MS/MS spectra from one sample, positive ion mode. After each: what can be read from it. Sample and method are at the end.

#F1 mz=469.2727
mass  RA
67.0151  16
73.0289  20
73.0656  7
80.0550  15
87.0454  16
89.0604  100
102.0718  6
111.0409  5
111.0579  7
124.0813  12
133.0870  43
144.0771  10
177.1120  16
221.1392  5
Not annotated. tR 12.0 min.

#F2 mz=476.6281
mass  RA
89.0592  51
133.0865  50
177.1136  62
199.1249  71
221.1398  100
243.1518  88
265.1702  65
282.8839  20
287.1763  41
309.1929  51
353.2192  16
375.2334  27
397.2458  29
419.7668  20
Unknown. tR 12.2 min.

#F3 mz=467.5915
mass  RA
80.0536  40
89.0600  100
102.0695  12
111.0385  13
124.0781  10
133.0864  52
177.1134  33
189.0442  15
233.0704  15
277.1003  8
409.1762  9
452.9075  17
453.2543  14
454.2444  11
No annotation. tR 12.0 min.

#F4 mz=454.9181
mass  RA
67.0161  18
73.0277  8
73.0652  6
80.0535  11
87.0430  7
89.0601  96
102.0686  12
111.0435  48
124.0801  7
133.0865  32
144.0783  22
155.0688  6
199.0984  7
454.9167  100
Unassigned. tR 11.9 min.

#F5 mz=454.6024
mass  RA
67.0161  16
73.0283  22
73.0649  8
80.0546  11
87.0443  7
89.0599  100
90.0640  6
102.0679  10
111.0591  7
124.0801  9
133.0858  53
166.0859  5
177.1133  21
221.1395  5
Unassigned. tR 11.9 min.

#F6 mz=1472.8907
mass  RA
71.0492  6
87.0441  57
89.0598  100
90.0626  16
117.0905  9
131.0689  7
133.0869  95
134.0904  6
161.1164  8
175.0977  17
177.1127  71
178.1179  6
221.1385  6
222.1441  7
Unknown. tR 12.2 min.

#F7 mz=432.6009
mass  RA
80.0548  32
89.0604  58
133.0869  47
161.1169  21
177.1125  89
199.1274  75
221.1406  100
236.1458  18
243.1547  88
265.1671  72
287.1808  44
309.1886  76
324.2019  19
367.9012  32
Unknown. tR 11.9 min.

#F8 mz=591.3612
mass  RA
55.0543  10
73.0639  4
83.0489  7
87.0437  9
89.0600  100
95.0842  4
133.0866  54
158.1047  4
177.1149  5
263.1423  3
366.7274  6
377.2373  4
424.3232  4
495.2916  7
Likely HO-PEG13-OH, OCCOCCOCCOCCOCCOCCOCCOCCOCCOCCOCCOCCOCCO or a close isomer (C26H54O14, [M+H]+). Likely class: Organooxygen compounds. tR 12.3 min.
Candidates for C26H54O14 [M+H]+, with the chance of each: HO-PEG13-OH, OCCOCCOCCOCCOCCOCCOCCOCCOCCOCCOCCOCCOCCO 46%; not listed 54%
Peak assignments: 55.0543 = C4H7+; 83.0489 = C5H7O+; 87.0437 = C4H7O2+; 89.0600 = C4H9O2+; 133.0866 = C6H13O3+

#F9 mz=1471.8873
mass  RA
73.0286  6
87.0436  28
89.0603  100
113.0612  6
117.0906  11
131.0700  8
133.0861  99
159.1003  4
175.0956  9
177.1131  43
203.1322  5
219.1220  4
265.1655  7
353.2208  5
Not annotated. tR 12.1 min.

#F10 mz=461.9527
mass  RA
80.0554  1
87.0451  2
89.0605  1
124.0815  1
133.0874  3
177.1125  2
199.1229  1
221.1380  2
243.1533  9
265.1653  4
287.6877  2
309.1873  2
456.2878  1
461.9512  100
Not annotated. tR 12.1 min.

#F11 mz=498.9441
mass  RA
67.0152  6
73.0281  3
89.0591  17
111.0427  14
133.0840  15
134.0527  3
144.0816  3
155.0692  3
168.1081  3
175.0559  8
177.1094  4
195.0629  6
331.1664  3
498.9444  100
Unassigned. tR 12.1 min.

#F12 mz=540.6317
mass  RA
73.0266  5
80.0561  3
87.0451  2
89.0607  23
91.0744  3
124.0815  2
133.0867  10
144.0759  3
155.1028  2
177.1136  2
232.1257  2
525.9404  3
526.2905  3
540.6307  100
No annotation. tR 12.3 min.

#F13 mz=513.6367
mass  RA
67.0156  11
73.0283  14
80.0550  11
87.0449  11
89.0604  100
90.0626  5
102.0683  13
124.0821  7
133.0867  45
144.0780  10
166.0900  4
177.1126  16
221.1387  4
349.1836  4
No confident match or formula. tR 12.2 min.

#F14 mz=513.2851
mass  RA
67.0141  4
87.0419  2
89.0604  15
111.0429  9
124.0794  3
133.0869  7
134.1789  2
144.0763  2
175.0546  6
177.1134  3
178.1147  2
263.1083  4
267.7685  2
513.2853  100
No annotation. tR 12.2 min.

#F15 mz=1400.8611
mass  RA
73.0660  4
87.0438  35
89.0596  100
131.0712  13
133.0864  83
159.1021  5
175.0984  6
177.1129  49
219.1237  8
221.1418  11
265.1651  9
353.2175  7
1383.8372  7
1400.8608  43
No annotation. tR 12.0 min.

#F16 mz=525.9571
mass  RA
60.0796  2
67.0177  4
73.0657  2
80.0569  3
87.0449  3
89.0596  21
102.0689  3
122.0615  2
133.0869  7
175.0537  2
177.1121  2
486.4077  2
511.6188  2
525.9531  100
Unassigned. tR 12.2 min.

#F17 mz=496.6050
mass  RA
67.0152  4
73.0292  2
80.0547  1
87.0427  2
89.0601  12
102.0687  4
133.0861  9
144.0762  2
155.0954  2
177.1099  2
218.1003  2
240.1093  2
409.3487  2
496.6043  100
No confident match or formula. tR 12.1 min.

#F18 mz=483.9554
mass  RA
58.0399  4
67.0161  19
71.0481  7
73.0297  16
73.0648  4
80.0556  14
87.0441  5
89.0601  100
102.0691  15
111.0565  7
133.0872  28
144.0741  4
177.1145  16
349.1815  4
No confident match or formula. tR 12.2 min.

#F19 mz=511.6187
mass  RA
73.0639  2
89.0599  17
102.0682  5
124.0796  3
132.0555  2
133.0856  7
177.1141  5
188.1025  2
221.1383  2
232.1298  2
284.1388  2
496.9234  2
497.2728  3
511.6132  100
Not annotated. tR 12.2 min.

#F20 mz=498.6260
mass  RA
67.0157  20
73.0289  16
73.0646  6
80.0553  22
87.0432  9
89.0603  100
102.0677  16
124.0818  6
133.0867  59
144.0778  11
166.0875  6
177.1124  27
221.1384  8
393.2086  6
No annotation. tR 12.1 min.

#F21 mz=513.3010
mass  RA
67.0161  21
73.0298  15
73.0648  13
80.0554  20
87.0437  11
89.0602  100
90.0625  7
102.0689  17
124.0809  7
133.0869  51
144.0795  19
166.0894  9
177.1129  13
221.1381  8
No confident match or formula. tR 12.2 min.

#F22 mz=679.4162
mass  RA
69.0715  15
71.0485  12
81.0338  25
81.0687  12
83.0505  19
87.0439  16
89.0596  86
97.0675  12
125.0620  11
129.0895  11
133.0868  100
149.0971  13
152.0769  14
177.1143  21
[M+H]+ of C30H62O16; best candidate, uncertain: HO-PEG15-OH, OCCOCCOCCOCCOCCOCCOCCOCCOCCOCCOCCOCCOCCOCCOCCO. tR 12.1 min.
Candidates for C30H62O16 [M+H]+, with the chance of each: HO-PEG15-OH, OCCOCCOCCOCCOCCOCCOCCOCCOCCOCCOCCOCCOCCOCCOCCO 52%; not listed 48%
Peak assignments: 71.0485 = C4H7O+; 81.0338 = C5H5O+; 87.0439 = C4H7O2+; 89.0596 = C4H9O2+; 133.0868 = C6H13O3+; 149.0971 = C10H13O+

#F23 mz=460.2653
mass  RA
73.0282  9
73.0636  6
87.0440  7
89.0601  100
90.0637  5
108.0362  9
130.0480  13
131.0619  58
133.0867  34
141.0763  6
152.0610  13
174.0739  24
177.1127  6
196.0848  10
No annotation. tR 11.9 min.

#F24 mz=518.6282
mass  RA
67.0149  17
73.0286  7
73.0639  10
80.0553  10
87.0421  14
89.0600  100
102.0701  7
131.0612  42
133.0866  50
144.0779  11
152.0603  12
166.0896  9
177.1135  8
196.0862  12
Unassigned. tR 12.2 min.

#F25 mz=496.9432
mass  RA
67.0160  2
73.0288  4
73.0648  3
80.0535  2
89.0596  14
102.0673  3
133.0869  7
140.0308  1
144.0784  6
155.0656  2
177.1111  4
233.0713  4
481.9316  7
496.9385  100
No confident match or formula. tR 12.1 min.

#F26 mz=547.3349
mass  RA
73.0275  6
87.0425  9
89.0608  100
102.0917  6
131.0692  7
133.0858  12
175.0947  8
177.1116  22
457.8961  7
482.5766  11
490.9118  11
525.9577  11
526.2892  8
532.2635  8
[M+H]+ of C24H50O13, probably dodecaethylene glycol, OCCOCCOCCOCCOCCOCCOCCOCCOCCOCCOCCOCCO. Likely class: Organooxygen compounds. tR 12.2 min.
Candidates for C24H50O13 [M+H]+, with the chance of each: dodecaethylene glycol, OCCOCCOCCOCCOCCOCCOCCOCCOCCOCCOCCOCCO 83%; OCCOCCOCCOCCOCCOCCCCOCCOCCOCCOCCOCCOO 4%; not listed 13%
Peak assignments: 89.0608 = C4H9O2+ (*CCOCCO); 133.0858 = C6H13O3+ (*CCOCCOCCO)

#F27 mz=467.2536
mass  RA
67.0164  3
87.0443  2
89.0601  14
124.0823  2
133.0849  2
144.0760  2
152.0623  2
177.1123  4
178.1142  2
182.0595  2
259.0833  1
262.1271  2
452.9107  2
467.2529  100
Unknown. tR 11.9 min.

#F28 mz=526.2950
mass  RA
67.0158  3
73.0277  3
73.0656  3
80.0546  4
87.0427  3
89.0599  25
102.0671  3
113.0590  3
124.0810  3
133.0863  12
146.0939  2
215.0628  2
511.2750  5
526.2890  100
Unassigned. tR 12.3 min.

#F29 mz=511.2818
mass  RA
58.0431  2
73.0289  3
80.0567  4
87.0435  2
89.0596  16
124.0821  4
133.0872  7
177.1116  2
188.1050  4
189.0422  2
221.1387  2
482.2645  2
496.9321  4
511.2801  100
No annotation. tR 12.2 min.

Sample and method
Sample origin: Mus musculus
Acquired on: 6545 Q-TOF LC/MS
Preparation in this study: BALF extracted with chloroform-methanol-water (1:3:1); Agilent 6545 Q-TOF, Poroshell 120 SB-C18 reversed-phase column, positive ESI mode, MS1 threshold 1E4, MS2 1E3.
Run details: material: bronchoalveolar lavage fluid; treatment: ARDS, LPS; health: ARDS; extract: chloroform-methanol-water (1:3:1); latitude and longitude as deposited: 40.00 N, 83.02 W
Title: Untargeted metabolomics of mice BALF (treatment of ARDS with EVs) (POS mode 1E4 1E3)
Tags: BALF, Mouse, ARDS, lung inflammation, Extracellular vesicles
